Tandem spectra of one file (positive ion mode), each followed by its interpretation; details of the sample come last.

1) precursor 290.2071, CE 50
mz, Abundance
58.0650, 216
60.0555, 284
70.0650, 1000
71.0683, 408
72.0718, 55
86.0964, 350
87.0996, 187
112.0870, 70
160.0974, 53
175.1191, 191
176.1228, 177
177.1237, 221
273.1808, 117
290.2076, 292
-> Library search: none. No confident formula. Neutral losses: NH3 to 273.1808. Fragments with one fitting formula: 112.0870 C5H10N3+, 86.0964 C5H12N+, 70.0650 C4H8N+, 58.0650 C3H8N+. Possible markers: 86.0964 (leucine or isoleucine immonium), 70.0650 (proline immonium). Retention time: 651 s.

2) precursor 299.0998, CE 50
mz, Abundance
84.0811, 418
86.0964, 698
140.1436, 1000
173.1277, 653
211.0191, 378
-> Ion C9H20N2O7P+, likely [M+H]+ of C9H19N2O7P; structure open. A better scan would help confirm this. Confidence 0.77. Retention time: 651 s.
Annotated peaks: 84.0811 C5H10N+; 86.0964 C5H12N+; 140.1436 C9H18N+; 173.1277 C8H17N2O2+
Possible structures for C9H19N2O7P [M+H]+ (probability): 8% CC(C)CC(NC(=O)C(N)COP(=O)(O)O)C(=O)O (in silico); 3% CC(C)CC(N)C(=O)NC(COP(=O)(O)O)C(=O)O (in silico); 89% none of these

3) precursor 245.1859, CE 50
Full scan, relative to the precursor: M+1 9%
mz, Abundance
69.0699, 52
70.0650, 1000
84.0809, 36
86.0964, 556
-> [M+H]+ of C12H24N2O3; a weak lead is H-Leu-Ile-OH, CCC(C)C(NC(=O)C(N)CC(C)C)C(=O)O or something close to it. Likely class: Carboxylic acids and derivatives. Confidence 0.56. Retention time: 651 s.
Annotated peaks: 69.0699 C5H9+; 70.0650 C4H8N+; 86.0964 C5H12N+

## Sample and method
Species: Escherichia coli
Instrument: Thermo Orbitrap Exploris 240
Sample metadata: material: culture supernatant; dose: 4x MIC; strain: clinical isolate; time: 4 h
Title: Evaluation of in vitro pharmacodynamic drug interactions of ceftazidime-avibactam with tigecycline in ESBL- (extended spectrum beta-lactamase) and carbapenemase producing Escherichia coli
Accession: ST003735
